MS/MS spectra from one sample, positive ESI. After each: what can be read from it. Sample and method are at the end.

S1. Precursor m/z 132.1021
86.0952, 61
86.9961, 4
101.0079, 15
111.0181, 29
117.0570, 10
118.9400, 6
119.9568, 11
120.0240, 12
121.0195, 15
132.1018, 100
Tentative composition C6H14NO2+. Observed at 487 s.

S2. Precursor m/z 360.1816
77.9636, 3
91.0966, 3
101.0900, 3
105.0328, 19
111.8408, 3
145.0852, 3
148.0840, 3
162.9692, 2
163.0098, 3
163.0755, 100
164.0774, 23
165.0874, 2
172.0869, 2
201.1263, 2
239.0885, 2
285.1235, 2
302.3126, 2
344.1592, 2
Tentative composition C20H26NO5+. A better scan would help confirm this. (p = 0.88). Observed at 524 s.
Fragment ions: 105.0328 C7H5O+ | 163.0755 C10H11O2+

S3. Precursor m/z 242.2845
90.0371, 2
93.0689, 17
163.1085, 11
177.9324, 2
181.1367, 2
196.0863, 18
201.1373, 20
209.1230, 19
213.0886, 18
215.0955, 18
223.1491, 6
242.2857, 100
Tentative composition C16H36N+. A better scan would help confirm this. Observed at 488 s.

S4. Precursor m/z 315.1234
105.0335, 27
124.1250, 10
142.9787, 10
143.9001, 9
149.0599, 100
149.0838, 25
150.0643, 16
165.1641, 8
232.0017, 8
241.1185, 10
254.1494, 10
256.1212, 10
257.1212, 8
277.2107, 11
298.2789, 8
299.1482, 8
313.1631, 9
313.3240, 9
Likely Diethylene glycol dibenzoate, O=C(OCCOCCOC(=O)c1ccccc1)c1ccccc1 (C18H18O5, [M+H]+). (p = 0.79). Observed at 494 s.
Possible structures for C18H18O5 [M+H]+ (probability): Diethylene glycol dibenzoate, O=C(OCCOCCOC(=O)c1ccccc1)c1ccccc1, p=79% | none of these, p=21%
Fragment ions: 105.0335 C7H5O+ benzoyl | 149.0599 C9H9O2+ | 149.0838 C6H13O4+ | 257.1212 C16H17O3+ loss of C2H2O2

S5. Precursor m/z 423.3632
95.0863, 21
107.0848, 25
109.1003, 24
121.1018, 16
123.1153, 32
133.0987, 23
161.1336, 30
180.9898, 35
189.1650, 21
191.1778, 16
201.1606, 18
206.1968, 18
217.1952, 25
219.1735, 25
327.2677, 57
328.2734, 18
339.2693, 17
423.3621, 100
Tentative composition C30H47O+. Observed at 510 s.

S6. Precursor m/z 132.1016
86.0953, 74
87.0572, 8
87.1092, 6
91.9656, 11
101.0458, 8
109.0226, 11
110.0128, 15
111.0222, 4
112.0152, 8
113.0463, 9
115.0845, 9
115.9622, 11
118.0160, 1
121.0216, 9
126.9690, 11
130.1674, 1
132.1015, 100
Precursor loses CH2O2 to 86.0953. Low-mass fragments fit 87.0572 C3H7N2O+. Observed at 519 s.

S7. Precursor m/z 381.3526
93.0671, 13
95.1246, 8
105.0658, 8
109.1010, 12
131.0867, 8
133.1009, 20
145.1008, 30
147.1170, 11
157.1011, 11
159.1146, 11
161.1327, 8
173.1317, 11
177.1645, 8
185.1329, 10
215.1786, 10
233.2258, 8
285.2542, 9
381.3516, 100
Tentative composition C28H45+. A better scan would help confirm this. Observed at 499 s.

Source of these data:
Organism or sample type: Homo sapiens
Acquired on: maXis
Preparation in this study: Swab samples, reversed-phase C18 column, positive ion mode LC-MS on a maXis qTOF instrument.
Method: C18 column, positive mode, maXis
Material: skin swab, navel
Title: Surferbiome Morocco
Tags: surferbiome, americangut
